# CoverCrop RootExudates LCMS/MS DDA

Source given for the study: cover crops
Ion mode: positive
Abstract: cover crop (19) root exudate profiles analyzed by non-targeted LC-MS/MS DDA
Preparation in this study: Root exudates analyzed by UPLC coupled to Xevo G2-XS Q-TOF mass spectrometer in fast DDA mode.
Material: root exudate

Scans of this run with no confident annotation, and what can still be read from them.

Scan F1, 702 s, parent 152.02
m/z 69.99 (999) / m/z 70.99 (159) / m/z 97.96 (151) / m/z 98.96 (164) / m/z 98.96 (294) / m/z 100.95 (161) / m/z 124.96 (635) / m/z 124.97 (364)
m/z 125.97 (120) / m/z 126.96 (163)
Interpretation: Reads as inorganic or metal-containing ion.

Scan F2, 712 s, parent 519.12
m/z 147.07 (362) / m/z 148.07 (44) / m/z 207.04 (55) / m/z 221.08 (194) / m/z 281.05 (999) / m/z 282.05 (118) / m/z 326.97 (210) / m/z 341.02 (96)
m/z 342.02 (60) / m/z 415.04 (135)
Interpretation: Reads as siloxane background ion.

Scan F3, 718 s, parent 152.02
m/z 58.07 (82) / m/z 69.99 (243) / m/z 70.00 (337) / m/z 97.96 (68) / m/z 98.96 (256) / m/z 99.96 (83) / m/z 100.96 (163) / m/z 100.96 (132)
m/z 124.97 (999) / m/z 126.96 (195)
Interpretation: Reads as inorganic or metal-containing ion.

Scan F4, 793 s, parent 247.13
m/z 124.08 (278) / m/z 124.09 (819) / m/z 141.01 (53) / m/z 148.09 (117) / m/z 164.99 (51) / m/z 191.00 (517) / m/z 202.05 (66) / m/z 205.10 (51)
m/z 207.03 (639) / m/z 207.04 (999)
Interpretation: Reads as siloxane background ion. A better scan would help confirm this.

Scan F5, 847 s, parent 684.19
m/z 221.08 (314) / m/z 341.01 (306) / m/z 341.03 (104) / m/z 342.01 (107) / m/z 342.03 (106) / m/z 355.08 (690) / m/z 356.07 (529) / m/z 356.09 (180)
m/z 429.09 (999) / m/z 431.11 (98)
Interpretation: Reads as siloxane background ion. A better scan would help confirm this.

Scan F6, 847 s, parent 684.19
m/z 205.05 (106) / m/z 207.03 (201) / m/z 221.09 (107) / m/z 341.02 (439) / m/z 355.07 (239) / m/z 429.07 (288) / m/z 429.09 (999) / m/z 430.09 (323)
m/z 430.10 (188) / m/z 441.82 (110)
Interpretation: Reads as siloxane background ion.

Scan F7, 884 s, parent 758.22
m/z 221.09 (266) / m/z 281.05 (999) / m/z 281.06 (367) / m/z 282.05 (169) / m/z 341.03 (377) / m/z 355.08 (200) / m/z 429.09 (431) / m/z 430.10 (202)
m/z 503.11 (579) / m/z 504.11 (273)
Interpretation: Reads as siloxane background ion. A better scan would help confirm this.

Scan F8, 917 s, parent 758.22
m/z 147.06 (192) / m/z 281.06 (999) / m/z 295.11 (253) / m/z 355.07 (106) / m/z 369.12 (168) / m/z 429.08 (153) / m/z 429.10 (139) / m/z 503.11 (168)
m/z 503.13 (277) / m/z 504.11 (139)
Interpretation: Reads as siloxane background ion. A better scan would help confirm this.
